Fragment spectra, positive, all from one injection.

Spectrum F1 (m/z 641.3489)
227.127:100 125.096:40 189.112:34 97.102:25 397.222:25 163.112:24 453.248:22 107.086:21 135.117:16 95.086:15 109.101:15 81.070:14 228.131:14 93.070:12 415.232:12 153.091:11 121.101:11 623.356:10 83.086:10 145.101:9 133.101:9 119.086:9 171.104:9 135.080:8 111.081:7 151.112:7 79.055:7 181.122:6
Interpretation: Ion formula probably C33H53O12+. A better scan would help confirm this. Elutes at 305 s.
Fragment ions: 79.055 C6H7+; 81.070 C6H9+; 83.086 C6H11+; 93.070 C7H9+; 95.086 C7H11+; 97.102 C7H13+; 107.086 C8H11+; 109.101 C8H13+; 111.081 C7H11O+; 119.086 C9H11+; 133.101 C10H13+; 135.117 C10H15+; 145.101 C11H13+; 151.112 C10H15O+; 163.112 C11H15O+; 181.122 C11H17O2+; 189.112 C9H17O4+; 227.127 C12H19O4+; 397.222 C21H33O7+; 415.232 C21H35O8+; 453.248 C24H37O8+

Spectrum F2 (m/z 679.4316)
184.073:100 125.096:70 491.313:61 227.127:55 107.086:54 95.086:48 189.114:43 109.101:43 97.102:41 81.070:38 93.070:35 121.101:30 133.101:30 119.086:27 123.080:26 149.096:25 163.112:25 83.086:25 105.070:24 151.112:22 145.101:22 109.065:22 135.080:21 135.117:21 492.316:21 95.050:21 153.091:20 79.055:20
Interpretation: Small ions: 151.112 C10H15O+, 145.101 C11H13+, 135.117 C10H15+, 133.101 C10H13+, 119.086 C9H11+, 109.101 C8H13+, 109.065 C7H9O+, 107.086 C8H11+, 105.070 C8H9+, 97.102 C7H13+, 95.086 C7H11+, 95.050 C6H7O+, 93.070 C7H9+, 83.086 C6H11+, 81.070 C6H9+, 79.055 C6H7+. Elutes at 308 s.

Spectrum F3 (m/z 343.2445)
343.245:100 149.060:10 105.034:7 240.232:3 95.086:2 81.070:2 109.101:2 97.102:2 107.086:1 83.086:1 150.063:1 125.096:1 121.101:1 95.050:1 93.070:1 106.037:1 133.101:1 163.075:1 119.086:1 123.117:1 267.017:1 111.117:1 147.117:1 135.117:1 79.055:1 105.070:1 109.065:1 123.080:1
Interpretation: Ion formula C17H36NaO5+; adduct and structure open. Another ion of the same compound would help confirm this. Elutes at 304 s.

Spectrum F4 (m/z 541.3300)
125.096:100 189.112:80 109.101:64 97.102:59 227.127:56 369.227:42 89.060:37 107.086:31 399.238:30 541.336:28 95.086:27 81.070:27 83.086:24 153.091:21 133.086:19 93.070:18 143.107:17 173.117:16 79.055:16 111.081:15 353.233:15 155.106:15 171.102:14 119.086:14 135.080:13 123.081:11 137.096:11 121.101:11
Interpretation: Small ions: 119.086 C9H11+, 111.081 C7H11O+, 109.101 C8H13+, 107.086 C8H11+, 97.102 C7H13+, 95.086 C7H11+, 93.070 C7H9+, 89.060 C4H9O2+, 83.086 C6H11+, 81.070 C6H9+, 79.055 C6H7+. Elutes at 304 s.

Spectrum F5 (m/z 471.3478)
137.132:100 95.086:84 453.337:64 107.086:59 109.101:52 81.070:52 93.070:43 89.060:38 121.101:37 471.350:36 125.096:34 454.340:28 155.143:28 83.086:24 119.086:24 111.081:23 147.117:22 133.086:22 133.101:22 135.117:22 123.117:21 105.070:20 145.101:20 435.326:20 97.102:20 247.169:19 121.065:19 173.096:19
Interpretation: C30H47O4+; most likely C30H46O4 as [M+H]+. No structure assigned. Elutes at 307 s.
Fragment ions: 81.070 C6H9+; 83.086 C6H11+; 93.070 C7H9+; 95.086 C7H11+; 97.102 C7H13+; 105.070 C8H9+; 107.086 C8H11+; 109.101 C8H13+; 111.081 C7H11O+; 119.086 C9H11+; 121.065 C8H9O+; 123.117 C9H15+; 133.101 C10H13+; 135.117 C10H15+; 137.132 C10H17+; 145.101 C11H13+; 147.117 C11H15+; 155.143 C10H19O+; 173.096 C12H13O+; 247.169 C16H23O2+; 435.326 C30H43O2+; 453.337 C30H45O3+; 471.350 C30H47O4+ precursor

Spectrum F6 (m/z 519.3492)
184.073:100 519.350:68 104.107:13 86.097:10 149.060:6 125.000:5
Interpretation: Small ions: 104.107 C5H14NO+, 86.097 C5H12N+. Elutes at 304 s.

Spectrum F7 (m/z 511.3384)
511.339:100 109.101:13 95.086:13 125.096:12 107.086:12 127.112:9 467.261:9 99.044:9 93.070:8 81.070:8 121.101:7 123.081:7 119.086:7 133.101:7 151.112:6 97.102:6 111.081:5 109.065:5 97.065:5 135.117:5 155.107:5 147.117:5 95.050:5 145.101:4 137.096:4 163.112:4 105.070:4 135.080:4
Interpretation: Ion formula probably C30H48NaO5+. Elutes at 307 s.
Fragment ions: 81.070 C6H9+; 93.070 C7H9+; 95.050 C6H7O+; 95.086 C7H11+; 97.065 C6H9O+; 97.102 C7H13+; 99.044 C5H7O2+; 105.070 C8H9+; 107.086 C8H11+; 109.065 C7H9O+; 109.101 C8H13+; 111.081 C7H11O+; 119.086 C9H11+; 127.112 C8H15O+; 133.101 C10H13+; 135.117 C10H15+; 137.096 C9H13O+; 145.101 C11H13+; 147.117 C11H15+; 151.112 C10H15O+; 155.107 C9H15O2+; 163.112 C11H15O+; 511.339 C30H48NaO5+ precursor

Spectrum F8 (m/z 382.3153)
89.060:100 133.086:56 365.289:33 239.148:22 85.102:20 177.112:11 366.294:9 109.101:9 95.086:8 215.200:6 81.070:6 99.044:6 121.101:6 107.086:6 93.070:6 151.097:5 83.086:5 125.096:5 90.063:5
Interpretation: [M+NH4]+ of C19H40O6; a weak lead is 3,6,9,12,15-Pentaoxatetracosan-1-ol, CCCCCCCCCOCCOCCOCCOCCOCCO or something close to it. Class: Organooxygen compounds. Elutes at 305 s.
Candidates for C19H40O6 [M+NH4]+, with the chance of each: 3,6,9,12,15-Pentaoxatetracosan-1-ol, CCCCCCCCCOCCOCCOCCOCCOCCO (0.32); none of these (0.68)
Fragment ions: 81.070 C6H9+; 83.086 C6H11+; 85.102 C6H13+; 89.060 C4H9O2+; 93.070 C7H9+; 95.086 C7H11+; 99.044 C5H7O2+; 107.086 C8H11+; 109.101 C8H13+; 133.086 C6H13O3+; 151.097 C6H15O4+; 177.112 C8H17O4+; 239.148 C10H23O6+; 365.289 C19H41O6+

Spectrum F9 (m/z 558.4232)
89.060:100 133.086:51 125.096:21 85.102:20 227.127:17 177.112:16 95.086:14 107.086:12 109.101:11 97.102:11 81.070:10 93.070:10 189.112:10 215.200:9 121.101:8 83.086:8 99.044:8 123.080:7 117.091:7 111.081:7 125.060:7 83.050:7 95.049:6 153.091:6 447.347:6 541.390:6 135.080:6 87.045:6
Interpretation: [M+NH4]+ of C27H56O10; best candidate, uncertain: CCCCCCCCCOCCOCCOCCOCCOCCOCCOCCOCCOCCO. Class: Organooxygen compounds. A better scan would help confirm this. Elutes at 305 s.
Candidates for C27H56O10 [M+NH4]+, with the chance of each: CCCCCCCCCOCCOCCOCCOCCOCCOCCOCCOCCOCCO (0.54); none of these (0.46)
Fragment ions: 81.070 C6H9+; 83.050 C5H7O+; 83.086 C6H11+; 85.102 C6H13+; 87.045 C4H7O2+; 89.060 C4H9O2+; 93.070 C7H9+; 95.049 C6H7O+; 95.086 C7H11+; 97.102 C7H13+; 99.044 C5H7O2+; 107.086 C8H11+; 109.101 C8H13+; 111.081 C7H11O+; 117.091 C6H13O2+; 125.060 C7H9O2+; 133.086 C6H13O3+; 177.112 C8H17O4+; 189.112 C9H17O4+; 215.200 C13H27O2+; 227.127 C12H19O4+

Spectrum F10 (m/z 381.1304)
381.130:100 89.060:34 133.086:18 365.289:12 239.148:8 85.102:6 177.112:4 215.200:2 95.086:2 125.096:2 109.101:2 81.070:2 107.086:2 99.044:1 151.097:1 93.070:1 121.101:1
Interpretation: Ion formula probably C20H22NaO6+. A better scan would help confirm this. Elutes at 304 s.
Fragment ions: 81.070 C6H9+; 85.102 C6H13+; 89.060 C4H9O2+; 93.070 C7H9+; 95.086 C7H11+; 99.044 C5H7O2+; 107.086 C8H11+; 109.101 C8H13+; 133.086 C6H13O3+; 151.097 C6H15O4+; 177.112 C8H17O4+; 381.130 C20H22NaO6+ precursor

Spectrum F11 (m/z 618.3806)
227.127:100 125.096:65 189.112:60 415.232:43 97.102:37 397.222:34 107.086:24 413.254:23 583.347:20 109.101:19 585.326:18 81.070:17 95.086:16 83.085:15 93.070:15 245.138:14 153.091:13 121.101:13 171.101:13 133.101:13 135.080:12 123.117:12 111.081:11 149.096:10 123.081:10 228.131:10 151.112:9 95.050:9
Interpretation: Ion formula probably C31H56NO11+. Elutes at 308 s.
Fragment ions: 81.070 C6H9+; 83.085 C6H11+; 93.070 C7H9+; 95.050 C6H7O+; 95.086 C7H11+; 97.102 C7H13+; 107.086 C8H11+; 109.101 C8H13+; 111.081 C7H11O+; 123.117 C9H15+; 133.101 C10H13+; 151.112 C10H15O+; 171.101 C9H15O3+; 189.112 C9H17O4+; 227.127 C12H19O4+; 245.138 C12H21O5+; 397.222 C21H33O7+; 413.254 C22H37O7+; 415.232 C21H35O8+; 583.347 C31H51O10+

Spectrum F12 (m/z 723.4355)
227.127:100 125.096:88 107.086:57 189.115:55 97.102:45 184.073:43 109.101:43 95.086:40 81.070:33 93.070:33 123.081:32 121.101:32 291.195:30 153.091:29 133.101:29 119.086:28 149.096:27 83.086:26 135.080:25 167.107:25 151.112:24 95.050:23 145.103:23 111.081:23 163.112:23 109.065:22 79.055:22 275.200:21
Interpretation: Small ions: 133.101 C10H13+, 119.086 C9H11+, 111.081 C7H11O+, 109.101 C8H13+, 109.065 C7H9O+, 107.086 C8H11+, 97.102 C7H13+, 95.086 C7H11+, 95.050 C6H7O+, 93.070 C7H9+, 83.086 C6H11+, 81.070 C6H9+, 79.055 C6H7+. Elutes at 307 s.

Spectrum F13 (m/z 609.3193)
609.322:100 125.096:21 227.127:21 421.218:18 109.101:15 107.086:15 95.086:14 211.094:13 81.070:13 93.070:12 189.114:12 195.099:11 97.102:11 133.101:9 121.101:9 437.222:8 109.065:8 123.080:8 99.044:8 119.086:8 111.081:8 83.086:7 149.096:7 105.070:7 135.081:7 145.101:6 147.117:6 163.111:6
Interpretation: Small ions: 147.117 C11H15+, 145.101 C11H13+, 133.101 C10H13+, 119.086 C9H11+, 111.081 C7H11O+, 109.101 C8H13+, 109.065 C7H9O+, 107.086 C8H11+, 105.070 C8H9+, 99.044 C5H7O2+, 97.102 C7H13+, 95.086 C7H11+, 93.070 C7H9+, 83.086 C6H11+, 81.070 C6H9+. Elutes at 306 s.

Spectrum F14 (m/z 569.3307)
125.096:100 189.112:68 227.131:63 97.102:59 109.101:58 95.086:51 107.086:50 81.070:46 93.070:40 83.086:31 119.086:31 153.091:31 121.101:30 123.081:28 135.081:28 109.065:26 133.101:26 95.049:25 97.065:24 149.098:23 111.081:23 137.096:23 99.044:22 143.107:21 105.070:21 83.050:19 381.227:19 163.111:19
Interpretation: Small ions: 133.101 C10H13+, 119.086 C9H11+, 111.081 C7H11O+, 109.101 C8H13+, 109.065 C7H9O+, 107.086 C8H11+, 105.070 C8H9+, 99.044 C5H7O2+, 97.102 C7H13+, 97.065 C6H9O+, 95.086 C7H11+, 95.049 C6H7O+, 93.070 C7H9+, 83.086 C6H11+, 83.050 C5H7O+, 81.070 C6H9+. Elutes at 307 s.

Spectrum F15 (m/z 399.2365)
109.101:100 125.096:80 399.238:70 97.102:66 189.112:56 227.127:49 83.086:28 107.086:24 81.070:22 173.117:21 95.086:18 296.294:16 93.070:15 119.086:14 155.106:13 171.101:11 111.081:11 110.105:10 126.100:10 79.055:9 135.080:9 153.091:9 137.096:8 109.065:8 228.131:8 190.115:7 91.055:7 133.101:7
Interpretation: C21H35O7+; most likely C21H34O7 as [M+H]+. No structure assigned. Elutes at 305 s.
Fragment ions: 79.055 C6H7+; 81.070 C6H9+; 83.086 C6H11+; 91.055 C7H7+; 93.070 C7H9+; 95.086 C7H11+; 97.102 C7H13+; 107.086 C8H11+; 109.065 C7H9O+; 109.101 C8H13+; 111.081 C7H11O+; 119.086 C9H11+; 133.101 C10H13+; 137.096 C9H13O+; 155.106 C9H15O2+; 171.101 C9H15O3+; 173.117 C9H17O3+; 189.112 C9H17O4+; 227.127 C12H19O4+; 399.238 C21H35O7+ precursor

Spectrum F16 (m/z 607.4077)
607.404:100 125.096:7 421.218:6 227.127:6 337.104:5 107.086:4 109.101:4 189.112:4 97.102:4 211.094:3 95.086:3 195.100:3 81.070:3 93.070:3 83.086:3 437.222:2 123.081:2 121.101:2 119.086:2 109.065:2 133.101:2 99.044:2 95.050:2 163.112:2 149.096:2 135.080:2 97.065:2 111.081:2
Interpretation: Small ions: 133.101 C10H13+, 119.086 C9H11+, 111.081 C7H11O+, 109.101 C8H13+, 109.065 C7H9O+, 107.086 C8H11+, 99.044 C5H7O2+, 97.102 C7H13+, 97.065 C6H9O+, 95.086 C7H11+, 95.050 C6H7O+, 93.070 C7H9+, 83.086 C6H11+, 81.070 C6H9+. Elutes at 305 s.

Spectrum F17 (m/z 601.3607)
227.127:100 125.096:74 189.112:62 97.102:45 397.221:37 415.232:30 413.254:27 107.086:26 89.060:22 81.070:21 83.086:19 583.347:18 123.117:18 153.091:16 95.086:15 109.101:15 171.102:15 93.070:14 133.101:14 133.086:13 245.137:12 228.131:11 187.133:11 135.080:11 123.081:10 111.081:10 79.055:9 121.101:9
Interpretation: Small ions: 133.101 C10H13+, 123.117 C9H15+, 111.081 C7H11O+, 109.101 C8H13+, 107.086 C8H11+, 97.102 C7H13+, 95.086 C7H11+, 93.070 C7H9+, 89.060 C4H9O2+, 83.086 C6H11+, 81.070 C6H9+, 79.055 C6H7+. Formula candidates: C31H53O11+ (100% of fragment height). Elutes at 306 s.

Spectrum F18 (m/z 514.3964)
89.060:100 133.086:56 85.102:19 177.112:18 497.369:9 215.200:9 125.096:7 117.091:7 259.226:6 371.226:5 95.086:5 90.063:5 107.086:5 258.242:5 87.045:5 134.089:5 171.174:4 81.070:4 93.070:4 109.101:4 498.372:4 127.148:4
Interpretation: [M+NH4]+ of C25H52O9; best candidate, uncertain: CCCCCCCCCOCCOCCOCCOCCOCCOCCOCCOCCO. Class: Organooxygen compounds. Elutes at 304 s.
Candidates for C25H52O9 [M+NH4]+, with the chance of each: CCCCCCCCCOCCOCCOCCOCCOCCOCCOCCOCCO (0.61); none of these (0.39)
Fragment ions: 81.070 C6H9+; 85.102 C6H13+; 87.045 C4H7O2+; 89.060 C4H9O2+; 93.070 C7H9+; 95.086 C7H11+; 107.086 C8H11+; 109.101 C8H13+; 117.091 C6H13O2+; 127.148 C9H19+; 133.086 C6H13O3+; 171.174 C11H23O+; 177.112 C8H17O4+; 215.200 C13H27O2+; 258.242 C15H32NO2+; 259.226 C15H31O3+; 371.226 C16H35O9+; 497.369 C25H53O9+

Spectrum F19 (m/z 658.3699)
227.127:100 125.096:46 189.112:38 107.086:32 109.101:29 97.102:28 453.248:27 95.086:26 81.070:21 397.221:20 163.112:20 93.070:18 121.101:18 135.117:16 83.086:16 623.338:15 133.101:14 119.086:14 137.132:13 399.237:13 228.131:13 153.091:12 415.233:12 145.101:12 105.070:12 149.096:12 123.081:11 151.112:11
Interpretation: Small ions: 145.101 C11H13+, 137.132 C10H17+, 135.117 C10H15+, 133.101 C10H13+, 119.086 C9H11+, 109.101 C8H13+, 107.086 C8H11+, 105.070 C8H9+, 97.102 C7H13+, 95.086 C7H11+, 93.070 C7H9+, 83.086 C6H11+, 81.070 C6H9+. Elutes at 306 s.

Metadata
Listed for the study as a whole: Homo sapiens, environmental samples
Acquired on: Orbitrap (Q-Exactive)
Study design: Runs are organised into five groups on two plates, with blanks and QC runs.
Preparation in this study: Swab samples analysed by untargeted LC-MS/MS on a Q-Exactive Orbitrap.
Material: swab
Accession: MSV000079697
